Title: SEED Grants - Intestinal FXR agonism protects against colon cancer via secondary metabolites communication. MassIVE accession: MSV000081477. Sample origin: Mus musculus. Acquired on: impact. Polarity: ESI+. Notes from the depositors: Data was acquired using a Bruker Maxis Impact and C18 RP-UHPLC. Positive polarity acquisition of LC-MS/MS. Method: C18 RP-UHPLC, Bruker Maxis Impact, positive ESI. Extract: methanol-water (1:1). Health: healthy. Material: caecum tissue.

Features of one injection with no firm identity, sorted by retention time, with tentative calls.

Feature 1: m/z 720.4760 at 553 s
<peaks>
    123.1158 <65> "C9H15+"
    182.0932 <88> "C6H17NO3P+"
    183.1002 <419> "C10H15O3+"
    184.0715 <999> "C5H15NO4P+"
    184.1089 <75> "C6H19NO3P+"
    185.1182 <150> "C10H17O3+"
    197.1342 <62>
    252.2633 <104>
    264.2664 <87> "C18H34N+"
    309.2082 <63>
    433.3790 <75> "C25H54O3P+"
    434.3811 <61> "C24H52NO5+"
    447.3447 <300> "C28H47O4+"
    448.3431 <82> "C27H46NO4+"
    520.5004 <144>
    521.5089 <64>
    538.5177 <427> "C34H68NO3+"
    539.5137 <148>
    540.5234 <60>
    556.5248 <147>
    557.5311 <66>
    577.5283 <77>
</peaks>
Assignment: A weak lead: PS 31:1, C37H70NO10P, [M+H]+.

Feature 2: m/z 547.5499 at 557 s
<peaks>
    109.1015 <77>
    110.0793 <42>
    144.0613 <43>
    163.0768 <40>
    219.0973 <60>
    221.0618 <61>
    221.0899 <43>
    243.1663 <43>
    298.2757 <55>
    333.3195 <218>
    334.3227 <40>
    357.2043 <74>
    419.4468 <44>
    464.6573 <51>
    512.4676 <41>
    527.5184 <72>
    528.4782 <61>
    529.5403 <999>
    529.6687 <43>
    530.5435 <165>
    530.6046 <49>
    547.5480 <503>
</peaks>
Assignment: Candidate ion formulas, none certain: C36H71N2O+ 0.55. Top candidate: [M+H]+ of C36H70N2O. Assuming C36H71N2O+: fragment formulas: 529.5403 C36H69N2+, 109.1015 C8H13+. Mass differences fit H2O to 529.5403.

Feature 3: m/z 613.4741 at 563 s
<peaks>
    97.0983 <99>
    106.0508 <302> "C3H8NO3+"
    121.0984 <96> "C4H13N2O2+"
    135.1135 <95> "C5H15N2O2+"
    145.0595 <640> "C5H9N2O3+"
    163.0711 <154> "C5H11N2O4+"
    209.1864 <413>
    210.1909 <107>
    223.2059 <250> "C15H27O+"
    224.2051 <101>
    237.2195 <999> "C16H29O+"
    238.2157 <295> "C15H28NO+"
    252.2322 <198> "C16H30NO+"
    266.2075 <90> "C16H28NO2+"
    266.2468 <282> "C17H32NO+"
    267.2500 <93>
    280.2207 <142>
    284.2547 <111> "C17H34NO2+"
    294.2430 <236> "C18H32NO2+"
    312.2449 <180>
    381.2760 <194> "C21H37N2O4+"
    399.2892 <90>
</peaks>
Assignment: [M+H]+ of C34H64N2O7; a weak lead is CCCCCCCCCCCCC(=O)OC(CCCCCCCC)CCCCCCC(=O)NCC(=O)NC(CO)C(=O)O or something close to it.
Possible structures for C34H64N2O7 [M+H]+ (probability): CCCCCCCCCCCCC(=O)OC(CCCCCCCC)CCCCCCC(=O)NCC(=O)NC(CO)C(=O)O (0.21); CCCCCCCCCCCCCC(=O)OC(CCCCCCC)CCCCCCC(=O)NCC(=O)NC(CO)C(=O)O (0.21); CCCCCCCCCCCCCCC(=O)OC(CCCCCC)CCCCCCC(=O)NCC(=O)NC(CO)C(=O)O (0.19); other (0.39)

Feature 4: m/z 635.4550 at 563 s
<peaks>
    123.1158 <18> "C9H15+"
    128.0311 <29> "C3H7NNaO3+"
    132.0037 <20> "C5H3NNaO2+"
    184.8790 <17>
    213.1657 <16>
    307.2088 <18> "C15H31O6+"
    334.2376 <64>
    403.2503 <17>
    407.2448 <22>
    408.2491 <26>
    415.7970 <17>
    421.2635 <134> "C21H38N2NaO5+"
    422.2712 <24>
    538.2337 <17>
    548.4220 <164>
    548.8035 <20>
    549.4367 <40>
    573.4498 <42>
    617.4401 <69> "C34H62N2NaO6+ loss of H2O"
    618.4434 <26>
    633.3799 <17>
    635.4539 <999> "C34H64N2NaO7+ precursor"
</peaks>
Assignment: C34H64N2NaO7+; most likely C34H64N2O7 as [M+Na]+. No structure assigned. This ion alone may not settle the call.

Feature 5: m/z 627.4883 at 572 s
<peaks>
    106.0486 <184> "C3H8NO3+"
    116.0322 <98> "C4H6NO3+"
    145.0596 <953> "C5H9N2O3+"
    163.0699 <148> "C5H11N2O4+"
    205.1939 <216> "C15H25+"
    223.2039 <999> "C15H27O+"
    224.2095 <90>
    251.2374 <90> "C17H31O+"
    252.2296 <691> "C16H30NO+"
    253.2323 <192>
    254.2409 <87>
    270.2474 <146>
    280.2243 <530> "C17H30NO2+"
    280.2612 <213> "C18H34NO+"
    281.2259 <132>
    282.2384 <91> "C17H32NO2+"
    298.2348 <382> "C17H32NO3+"
    308.2600 <130> "C19H34NO2+"
    367.2569 <423> "C20H35N2O4+"
    385.2639 <397> "C20H37N2O5+"
    413.2948 <91> "C22H41N2O5+"
    624.0383 <180>
</peaks>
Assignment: C35H67N2O7+; most likely C35H66N2O7 as [M+H]+. No structure assigned. Likely class: Carboxylic acids and derivatives. A better scan would help confirm this.
Possible structures for C35H66N2O7 [M+H]+ (probability): CCCCCCCCCCCCCCC(=O)OC(CCCCCCC)CCCCCCC(=O)NCC(=O)NC(CO)C(=O)O (0.10); CC(C)CCCCCCCCCCCC(=O)OC(CCCCCCCCCC(C)C)CC(=O)NCC(=O)NC(CO)C(=O)O (in silico) (0.10); NAGlySer 14:0/16:0, CCCCCCCCCCCCCC(=O)OC(CCCCCCCC)CCCCCCC(=O)NCC(=O)NC(CO)C(=O)O (0.07); other (0.73)

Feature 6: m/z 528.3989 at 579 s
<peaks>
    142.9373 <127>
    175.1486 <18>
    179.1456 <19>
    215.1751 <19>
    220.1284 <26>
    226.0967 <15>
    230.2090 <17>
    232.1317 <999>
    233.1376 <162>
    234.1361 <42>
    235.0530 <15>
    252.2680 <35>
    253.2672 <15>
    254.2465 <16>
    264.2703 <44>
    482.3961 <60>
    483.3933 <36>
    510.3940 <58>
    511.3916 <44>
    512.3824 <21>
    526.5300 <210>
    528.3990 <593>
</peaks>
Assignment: Candidate ion formulas, none certain: C28H54N3O6+ 0.17.

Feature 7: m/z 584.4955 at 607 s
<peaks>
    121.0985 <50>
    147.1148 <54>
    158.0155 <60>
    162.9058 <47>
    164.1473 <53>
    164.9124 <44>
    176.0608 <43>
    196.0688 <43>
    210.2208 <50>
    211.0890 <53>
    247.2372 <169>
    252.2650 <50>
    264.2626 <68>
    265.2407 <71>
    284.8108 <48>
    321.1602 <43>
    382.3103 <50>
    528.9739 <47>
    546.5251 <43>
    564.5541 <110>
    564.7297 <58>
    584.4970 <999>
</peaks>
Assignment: The ion is C36H67NNaO3+. This ion alone may not settle the call.

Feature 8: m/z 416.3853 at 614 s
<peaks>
    81.0687 <45> "C6H9+"
    121.0991 <64> "C9H13+"
    133.0995 <37> "C10H13+"
    135.1150 <43> "C10H15+"
    147.1149 <126> "C11H15+"
    149.1314 <105> "C11H17+"
    159.1155 <55> "C12H15+"
    161.1292 <116>
    175.1451 <61>
    187.1436 <42>
    189.1640 <35> "C14H21+"
    191.1753 <40>
    201.1586 <102>
    203.1778 <37> "C15H23+"
    217.1910 <44>
    229.1915 <34> "C17H25+"
    248.1976 <53> "C16H26NO+"
    273.2536 <40> "C20H33+"
    275.2724 <40> "C20H35+"
    383.3631 <148>
    384.3764 <35>
    416.3846 <999> "C28H50NO+ precursor"
</peaks>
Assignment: Ion formula probably C28H50NO+. A better scan would help confirm this.
Possible structures for C28H49NO [M+H]+ (probability): CC(C)CCCC(C)C1CCC2C3C(C)CC4N(C)C(=O)CCC4(C)C3CCC12C (0.19); C=CC(C)C1CCC2(C)C(CCC3(N)C4CCCC4(COC)CCC23)C1(C)CCC (0.10); CCC1CC2NC(=O)CCC2(C)C2CCC3(C)C(C(C)CCCC(C)C)CCC3C12 (0.07); CC(C)CCCC(C)C1CCC2C3C(CN)C=C4CC(O)CCC4(C)C3CCC12C (0.05); other (0.59)

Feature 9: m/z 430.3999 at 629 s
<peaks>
    95.0848 <40> "C7H11+"
    105.0685 <31> "C8H9+"
    107.0831 <32>
    109.1007 <55> "C8H13+"
    121.0988 <34> "C9H13+"
    133.1010 <39> "C10H13+"
    135.1163 <98> "C10H15+"
    147.1151 <86> "C11H15+"
    149.1307 <79> "C11H17+"
    161.1320 <84> "C12H17+"
    163.1463 <43> "C12H19+"
    175.1453 <32> "C13H19+"
    187.1452 <30> "C14H19+"
    189.1618 <48> "C14H21+"
    201.1634 <44> "C15H21+"
    203.1757 <34>
    215.1774 <47> "C16H23+"
    217.1914 <35>
    257.2242 <37> "C19H29+"
    397.3794 <128>
    398.3821 <29>
    430.4001 <999> "C29H52NO+ precursor"
</peaks>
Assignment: Ion formula probably C29H52NO+. Likely class: Steroids and steroid derivatives. A better scan would help confirm this.

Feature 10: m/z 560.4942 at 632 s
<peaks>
    81.0686 <37>
    93.0708 <42> "C7H9+"
    142.9364 <49>
    151.1456 <38>
    156.9975 <32>
    195.0347 <102>
    236.0808 <33>
    252.2681 <79> "C17H34N+"
    261.2386 <37>
    262.2659 <45>
    264.2657 <999> "C18H34N+"
    265.2761 <47>
    282.2739 <330>
    343.7756 <33>
    414.1555 <34>
    541.3888 <37>
    546.5163 <70>
    560.4868 <49>
</peaks>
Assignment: C36H66NO3+; most likely C36H65NO3 as [M+H]+. No structure assigned. Likely class: Sphingolipids.

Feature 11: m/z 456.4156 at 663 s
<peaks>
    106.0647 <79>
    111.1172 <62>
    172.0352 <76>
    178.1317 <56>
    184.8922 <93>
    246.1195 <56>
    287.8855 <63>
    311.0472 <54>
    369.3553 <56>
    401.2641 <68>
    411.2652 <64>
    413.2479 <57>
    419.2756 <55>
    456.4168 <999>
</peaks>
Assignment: Ion formula probably C31H54NO+. A better scan would help confirm this.
